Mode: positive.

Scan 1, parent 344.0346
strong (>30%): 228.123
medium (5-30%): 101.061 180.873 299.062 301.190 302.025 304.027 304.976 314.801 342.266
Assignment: Losses from the precursor: C2H2O to 302.025. By mass alone: 101.061 C5H9O2+. No confident formula. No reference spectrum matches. Retention 578 s.

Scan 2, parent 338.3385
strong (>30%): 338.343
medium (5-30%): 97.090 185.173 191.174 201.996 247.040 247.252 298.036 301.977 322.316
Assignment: Tentative composition C22H44NO+. A better scan would help confirm this. Much of the strong signal is not assigned to this ion. Retention 579 s.

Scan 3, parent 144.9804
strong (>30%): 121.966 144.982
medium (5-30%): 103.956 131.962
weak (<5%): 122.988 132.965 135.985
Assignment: Reads as inorganic or metal-containing ion. Estimated probability 0.80. Retention 584 s.

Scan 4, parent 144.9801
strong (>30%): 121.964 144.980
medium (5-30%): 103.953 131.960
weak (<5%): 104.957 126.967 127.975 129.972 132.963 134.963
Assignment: Reads as inorganic or metal-containing ion. Estimated probability 0.80. Retention 585 s.

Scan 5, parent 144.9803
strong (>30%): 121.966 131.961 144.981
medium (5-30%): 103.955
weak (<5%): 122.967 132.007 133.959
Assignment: Likely iron adduct ion: FeC3H7NO2+. A better scan would help confirm this. Estimated probability 0.85. Retention 587 s.

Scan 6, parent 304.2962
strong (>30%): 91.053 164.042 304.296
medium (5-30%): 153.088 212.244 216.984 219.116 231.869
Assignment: Tentative composition C21H38N+. A better scan would help confirm this. Retention 589 s.

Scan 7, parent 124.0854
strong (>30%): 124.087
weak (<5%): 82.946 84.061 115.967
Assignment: Tentative composition C6H10N3+. A better scan would help confirm this. Retention 590 s.

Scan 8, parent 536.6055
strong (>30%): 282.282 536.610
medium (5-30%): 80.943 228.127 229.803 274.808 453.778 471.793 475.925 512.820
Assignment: Tentative composition C37H78N+. A better scan would help confirm this. Much of the strong signal is not assigned to this ion. Retention 593 s.

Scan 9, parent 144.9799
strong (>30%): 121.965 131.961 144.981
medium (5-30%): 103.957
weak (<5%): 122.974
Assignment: Reads as inorganic or metal-containing ion. A better scan would help confirm this. Estimated probability 0.74. Retention 594 s.

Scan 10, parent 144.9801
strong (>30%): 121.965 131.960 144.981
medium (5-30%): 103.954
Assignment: Reads as inorganic or metal-containing ion. Estimated probability 0.80. Retention 595 s.

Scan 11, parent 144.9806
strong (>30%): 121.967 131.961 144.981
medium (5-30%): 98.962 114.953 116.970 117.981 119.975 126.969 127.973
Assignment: Reads as inorganic or metal-containing ion. Estimated probability 0.80. Retention 598 s.

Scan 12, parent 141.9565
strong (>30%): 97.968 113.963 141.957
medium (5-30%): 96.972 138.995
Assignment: Reads as inorganic or metal-containing ion. Estimated probability 0.80. Retention 600 s.

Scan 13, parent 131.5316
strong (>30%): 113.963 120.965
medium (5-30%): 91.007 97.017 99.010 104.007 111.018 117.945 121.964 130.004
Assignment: Reads as inorganic or metal-containing ion. A better scan would help confirm this. Estimated probability 0.67. Retention 600 s.

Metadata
Source: Homo sapiens
Mass spectrometer: maXis
Preparation in this study: Skin swab extracts analysed by LC-MS/MS on a maXis qTOF instrument.
Study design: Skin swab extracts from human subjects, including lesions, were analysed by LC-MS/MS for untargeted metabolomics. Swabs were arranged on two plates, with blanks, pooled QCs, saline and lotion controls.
Material: skin swab extract
Project: skin swabs
Keywords: skin swabs, lesions
